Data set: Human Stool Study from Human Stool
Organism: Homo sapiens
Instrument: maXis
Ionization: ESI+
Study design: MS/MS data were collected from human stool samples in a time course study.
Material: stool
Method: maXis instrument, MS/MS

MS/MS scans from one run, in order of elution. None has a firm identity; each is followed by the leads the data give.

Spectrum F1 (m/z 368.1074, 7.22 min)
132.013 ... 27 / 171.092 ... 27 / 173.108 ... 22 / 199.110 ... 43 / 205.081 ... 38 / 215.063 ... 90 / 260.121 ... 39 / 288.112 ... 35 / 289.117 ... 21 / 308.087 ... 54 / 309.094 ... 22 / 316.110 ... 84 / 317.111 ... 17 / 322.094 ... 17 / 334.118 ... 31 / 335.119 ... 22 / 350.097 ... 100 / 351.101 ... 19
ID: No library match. Formula candidates: C13H19N3NaO8+ (91% of fragment height). Mass differences fit H2O to 350.097, H2S to 334.118, C2H4O2 to 308.087.

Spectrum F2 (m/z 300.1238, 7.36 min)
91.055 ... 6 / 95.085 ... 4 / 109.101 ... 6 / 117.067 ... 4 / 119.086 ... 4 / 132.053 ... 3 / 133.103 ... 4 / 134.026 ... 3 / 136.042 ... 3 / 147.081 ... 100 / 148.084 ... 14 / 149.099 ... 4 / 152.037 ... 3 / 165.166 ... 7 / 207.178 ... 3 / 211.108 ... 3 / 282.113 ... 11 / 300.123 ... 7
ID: Best ion formula, uncertain: C17H18NO4+.
Fragment ions: 91.055 = C7H7+; 95.085 = C7H11+; 109.101 = C8H13+; 119.086 = C9H11+; 133.103 = C10H13+; 147.081 = C10H11O+; 282.113 = C17H16NO3+ (H2O lost); 300.123 = C17H18NO4+ (precursor)

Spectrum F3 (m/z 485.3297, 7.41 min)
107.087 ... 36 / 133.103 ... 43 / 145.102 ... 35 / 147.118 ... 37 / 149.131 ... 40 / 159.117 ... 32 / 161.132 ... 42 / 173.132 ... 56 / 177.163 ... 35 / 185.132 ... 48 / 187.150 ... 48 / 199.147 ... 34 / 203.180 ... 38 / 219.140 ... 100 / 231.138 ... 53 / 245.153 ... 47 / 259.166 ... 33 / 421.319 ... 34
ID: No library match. No confident formula. By mass alone: 107.087 C8H11+.

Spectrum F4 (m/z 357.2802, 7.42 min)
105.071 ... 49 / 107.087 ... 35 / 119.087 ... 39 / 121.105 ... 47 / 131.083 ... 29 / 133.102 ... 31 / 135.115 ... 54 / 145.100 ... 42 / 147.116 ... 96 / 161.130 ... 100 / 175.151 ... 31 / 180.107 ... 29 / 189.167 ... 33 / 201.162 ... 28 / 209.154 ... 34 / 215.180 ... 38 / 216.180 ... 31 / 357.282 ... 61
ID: Best ion formula, uncertain: C24H37O2+.
Fragment ions: 105.071 = C8H9+; 107.087 = C8H11+; 119.087 = C9H11+; 133.102 = C10H13+; 135.115 = C10H15+; 145.100 = C11H13+; 147.116 = C11H15+; 201.162 = C15H21+; 209.154 = C13H21O2+; 215.180 = C16H23+; 357.282 = C24H37O2+ (precursor)

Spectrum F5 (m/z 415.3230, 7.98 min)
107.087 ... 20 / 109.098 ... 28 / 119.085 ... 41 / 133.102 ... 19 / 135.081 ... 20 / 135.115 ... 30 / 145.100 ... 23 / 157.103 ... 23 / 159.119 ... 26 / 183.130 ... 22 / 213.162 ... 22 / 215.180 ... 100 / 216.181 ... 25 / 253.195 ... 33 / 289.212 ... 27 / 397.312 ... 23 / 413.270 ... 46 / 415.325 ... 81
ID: Best ion formula, uncertain: C27H43O3+.

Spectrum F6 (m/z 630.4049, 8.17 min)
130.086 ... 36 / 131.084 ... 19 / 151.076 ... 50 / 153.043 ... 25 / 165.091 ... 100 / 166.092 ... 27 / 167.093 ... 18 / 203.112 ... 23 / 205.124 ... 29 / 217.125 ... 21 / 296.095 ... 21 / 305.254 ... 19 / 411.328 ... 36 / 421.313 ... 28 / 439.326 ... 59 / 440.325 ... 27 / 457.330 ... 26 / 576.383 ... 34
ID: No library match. No confident formula.

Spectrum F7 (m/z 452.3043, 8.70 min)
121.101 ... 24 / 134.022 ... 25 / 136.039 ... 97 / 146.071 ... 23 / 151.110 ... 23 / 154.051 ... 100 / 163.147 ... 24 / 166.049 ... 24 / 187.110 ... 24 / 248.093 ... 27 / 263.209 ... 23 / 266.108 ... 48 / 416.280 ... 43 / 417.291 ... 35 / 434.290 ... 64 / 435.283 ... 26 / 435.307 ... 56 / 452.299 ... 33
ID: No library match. Formula candidates: C22H46NO6S+ (90% of fragment height).

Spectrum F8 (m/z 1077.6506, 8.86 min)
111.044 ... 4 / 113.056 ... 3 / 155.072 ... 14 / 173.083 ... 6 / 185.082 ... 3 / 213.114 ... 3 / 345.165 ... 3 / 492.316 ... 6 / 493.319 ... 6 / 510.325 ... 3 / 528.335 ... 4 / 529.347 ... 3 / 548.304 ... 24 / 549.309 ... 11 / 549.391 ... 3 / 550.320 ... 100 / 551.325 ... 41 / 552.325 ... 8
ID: Best ion formula, uncertain: C62H90N2NaO12+. Some main peaks are unassigned, so the spectrum may be mixed.
